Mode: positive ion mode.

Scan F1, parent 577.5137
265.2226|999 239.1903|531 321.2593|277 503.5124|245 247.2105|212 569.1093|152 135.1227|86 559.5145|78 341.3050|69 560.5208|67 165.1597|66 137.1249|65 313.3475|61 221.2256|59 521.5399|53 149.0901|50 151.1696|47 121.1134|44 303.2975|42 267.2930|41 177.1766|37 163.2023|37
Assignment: Composition C37H69O4+; not identified further. A better scan would help confirm this. RT 82.3 min.

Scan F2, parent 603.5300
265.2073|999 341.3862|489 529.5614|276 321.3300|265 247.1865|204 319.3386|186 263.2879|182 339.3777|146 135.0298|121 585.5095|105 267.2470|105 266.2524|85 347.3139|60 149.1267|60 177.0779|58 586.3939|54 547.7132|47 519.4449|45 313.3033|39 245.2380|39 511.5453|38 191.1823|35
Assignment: Tentative composition C39H71O4+. RT 83.1 min.

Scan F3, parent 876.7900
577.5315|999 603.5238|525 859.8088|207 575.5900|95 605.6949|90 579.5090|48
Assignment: Tentative composition C55H106NO6+. RT 82.6 min.

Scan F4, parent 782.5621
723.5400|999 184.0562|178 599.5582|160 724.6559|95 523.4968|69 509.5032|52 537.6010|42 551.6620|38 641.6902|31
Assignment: Tentative composition C44H81NO8P+. Much of the strong signal is not assigned to this ion. RT 82.2 min.

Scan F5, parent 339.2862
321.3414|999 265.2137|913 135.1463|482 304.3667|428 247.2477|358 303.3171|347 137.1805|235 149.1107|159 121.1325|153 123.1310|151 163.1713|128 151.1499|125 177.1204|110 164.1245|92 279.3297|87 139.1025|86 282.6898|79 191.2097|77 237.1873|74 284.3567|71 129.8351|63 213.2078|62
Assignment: Tentative composition C21H39O3+. A better scan would help confirm this. Much of the strong signal is not assigned to this ion. RT 82.4 min.

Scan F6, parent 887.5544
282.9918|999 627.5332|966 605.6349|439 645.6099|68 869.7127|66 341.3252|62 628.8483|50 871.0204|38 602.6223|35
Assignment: Tentative composition C47H84O13P+. A better scan would help confirm this. RT 83.2 min.

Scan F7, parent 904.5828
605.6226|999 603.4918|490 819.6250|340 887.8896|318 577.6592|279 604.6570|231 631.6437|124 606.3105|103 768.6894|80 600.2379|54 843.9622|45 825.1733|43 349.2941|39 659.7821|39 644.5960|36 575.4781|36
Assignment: Tentative composition C47H87NO13P+. RT 82.7 min.

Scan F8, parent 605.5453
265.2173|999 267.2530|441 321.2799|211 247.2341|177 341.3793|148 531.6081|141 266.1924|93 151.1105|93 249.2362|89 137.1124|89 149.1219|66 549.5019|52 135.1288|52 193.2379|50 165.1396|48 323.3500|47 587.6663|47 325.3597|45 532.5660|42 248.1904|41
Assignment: Tentative composition C39H73O4+. RT 83.0 min.

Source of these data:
Source: Homo sapiens
Instrument: LTQ Orbitrap Velos
Preparation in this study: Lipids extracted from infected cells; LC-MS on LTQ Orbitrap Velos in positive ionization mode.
Dose: MOI 5
Strain: 2B4
Time: 24 h post-infection
Treatment: icSARS-CoV infection
Method: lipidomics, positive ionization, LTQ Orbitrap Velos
Material: cells
Dataset: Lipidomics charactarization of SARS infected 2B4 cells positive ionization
